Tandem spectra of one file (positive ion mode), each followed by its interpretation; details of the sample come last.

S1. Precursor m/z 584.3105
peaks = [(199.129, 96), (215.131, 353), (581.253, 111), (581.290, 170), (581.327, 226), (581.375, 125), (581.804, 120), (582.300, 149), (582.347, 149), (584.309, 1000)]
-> Unknown. It comes off at 4.4 min.

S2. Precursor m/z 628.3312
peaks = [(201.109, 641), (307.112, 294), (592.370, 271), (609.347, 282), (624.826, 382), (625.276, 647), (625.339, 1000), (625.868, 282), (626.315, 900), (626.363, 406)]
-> Not annotated. It comes off at 4.5 min.

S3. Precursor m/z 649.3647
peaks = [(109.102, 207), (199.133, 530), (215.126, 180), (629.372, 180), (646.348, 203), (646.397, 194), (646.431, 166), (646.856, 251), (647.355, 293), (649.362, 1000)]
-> Not annotated. It comes off at 4.9 min.

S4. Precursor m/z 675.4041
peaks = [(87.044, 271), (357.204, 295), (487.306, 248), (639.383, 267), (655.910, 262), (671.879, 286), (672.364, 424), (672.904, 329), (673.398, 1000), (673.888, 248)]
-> Neutral losses: 2 H2O to 639.383. Low-mass fragments fit 87.044 C4H7O2+. It comes off at 5.6 min.

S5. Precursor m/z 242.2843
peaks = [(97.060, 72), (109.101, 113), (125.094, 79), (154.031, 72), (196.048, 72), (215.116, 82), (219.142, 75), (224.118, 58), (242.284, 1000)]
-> The ion is C16H36N+. It comes off at 6.0 min.

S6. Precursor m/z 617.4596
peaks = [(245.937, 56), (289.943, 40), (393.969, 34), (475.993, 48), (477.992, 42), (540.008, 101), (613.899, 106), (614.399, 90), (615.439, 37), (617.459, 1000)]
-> Unassigned. It comes off at 7.2 min.

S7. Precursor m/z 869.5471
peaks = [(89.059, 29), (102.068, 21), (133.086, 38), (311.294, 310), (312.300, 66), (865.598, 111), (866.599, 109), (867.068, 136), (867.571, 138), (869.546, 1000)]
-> Low-mass fragments fit 133.086 C6H13O3+, 89.059 C4H9O2+. It comes off at 7.5 min.

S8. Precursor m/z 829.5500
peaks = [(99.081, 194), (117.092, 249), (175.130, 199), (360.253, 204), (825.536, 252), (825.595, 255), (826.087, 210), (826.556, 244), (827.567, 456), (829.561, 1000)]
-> Low-mass fragments fit 99.081 C6H11O+. It comes off at 8.7 min.

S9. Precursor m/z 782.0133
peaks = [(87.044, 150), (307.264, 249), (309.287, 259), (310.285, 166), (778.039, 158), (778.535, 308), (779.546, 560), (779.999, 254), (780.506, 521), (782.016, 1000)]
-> Low-mass fragments fit 87.044 C4H7O2+. It comes off at 8.9 min.

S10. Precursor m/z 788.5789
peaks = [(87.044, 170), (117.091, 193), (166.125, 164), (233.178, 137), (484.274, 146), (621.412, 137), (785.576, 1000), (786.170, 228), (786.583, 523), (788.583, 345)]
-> Low-mass fragments fit 117.091 C6H13O2+, 87.044 C4H7O2+. It comes off at 9.2 min.
